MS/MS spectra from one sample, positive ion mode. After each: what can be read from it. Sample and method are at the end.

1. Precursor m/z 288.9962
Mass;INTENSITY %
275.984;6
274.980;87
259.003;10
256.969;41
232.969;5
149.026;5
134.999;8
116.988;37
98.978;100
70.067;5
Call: Likely inorganic or metal-containing ion. Retention time: 20.5 min.

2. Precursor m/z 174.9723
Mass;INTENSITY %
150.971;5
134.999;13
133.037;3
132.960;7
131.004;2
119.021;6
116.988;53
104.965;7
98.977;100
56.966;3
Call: Probably not a sample metabolite as such: chromium adduct ion, CrC3H8N2OCl+. Retention time: 20.7 min.

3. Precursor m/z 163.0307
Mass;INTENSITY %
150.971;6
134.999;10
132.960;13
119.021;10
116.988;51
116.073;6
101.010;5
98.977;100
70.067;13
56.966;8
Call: Neutral losses: C2H4 to 134.999, C2H6O to 116.988. Formula: undetermined. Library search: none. Retention time: 21.2 min.

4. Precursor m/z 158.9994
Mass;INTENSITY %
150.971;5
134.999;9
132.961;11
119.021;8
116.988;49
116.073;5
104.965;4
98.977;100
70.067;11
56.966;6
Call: Neutral losses: C2H2O to 116.988, C2H4O2 to 98.977. Formula: undetermined. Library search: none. Retention time: 21.2 min.

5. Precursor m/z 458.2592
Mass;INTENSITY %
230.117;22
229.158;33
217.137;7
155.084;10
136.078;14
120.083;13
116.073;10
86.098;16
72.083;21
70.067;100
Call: Tentative composition C23H40NO6S+. The call may need more than this one scan. Some main peaks are unassigned, so the spectrum may be mixed. Retention time: 21.2 min.

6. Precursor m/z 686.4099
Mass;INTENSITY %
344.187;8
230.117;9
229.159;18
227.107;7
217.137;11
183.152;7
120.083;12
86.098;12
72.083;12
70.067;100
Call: Tentative composition C31H56N7O10+. The call may need more than this one scan. Some main peaks are unassigned, so the spectrum may be mixed. Retention time: 21.2 min.

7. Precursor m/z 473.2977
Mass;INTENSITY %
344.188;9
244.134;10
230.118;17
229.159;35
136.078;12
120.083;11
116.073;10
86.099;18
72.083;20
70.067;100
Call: Tentative composition C22H41N4O7+. The call may need more than this one scan. Some main peaks are unassigned, so the spectrum may be mixed. Retention time: 21.4 min.

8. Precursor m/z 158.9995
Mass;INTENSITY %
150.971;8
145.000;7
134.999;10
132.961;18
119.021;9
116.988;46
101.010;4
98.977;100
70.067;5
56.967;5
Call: Neutral losses: C2H2O to 116.988, C2H4O2 to 98.977. Formula: undetermined. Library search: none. Retention time: 21.9 min.

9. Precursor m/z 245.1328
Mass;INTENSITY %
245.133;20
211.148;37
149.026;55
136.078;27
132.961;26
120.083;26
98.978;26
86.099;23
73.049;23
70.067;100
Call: Tentative composition C11H21N2O2S+. The call may need more than this one scan. Some main peaks are unassigned, so the spectrum may be mixed. Retention time: 22.0 min.

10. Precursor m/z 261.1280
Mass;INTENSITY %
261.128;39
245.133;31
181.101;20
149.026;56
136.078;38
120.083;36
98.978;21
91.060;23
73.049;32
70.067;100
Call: Tentative composition C11H21N2O3S+. The call may need more than this one scan. Some main peaks are unassigned, so the spectrum may be mixed. Retention time: 22.5 min.

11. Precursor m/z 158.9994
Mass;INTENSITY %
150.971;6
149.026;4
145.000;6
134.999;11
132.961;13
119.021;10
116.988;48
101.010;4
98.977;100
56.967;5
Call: Neutral losses: C2H2O to 116.988, C2H4O2 to 98.977. Formula: undetermined. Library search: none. Retention time: 22.6 min.

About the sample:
Acquired on: Q Exactive
Preparation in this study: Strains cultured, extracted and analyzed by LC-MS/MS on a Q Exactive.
Run type: pooled QC
Study: Tiny Earth JGI strains Batch 1
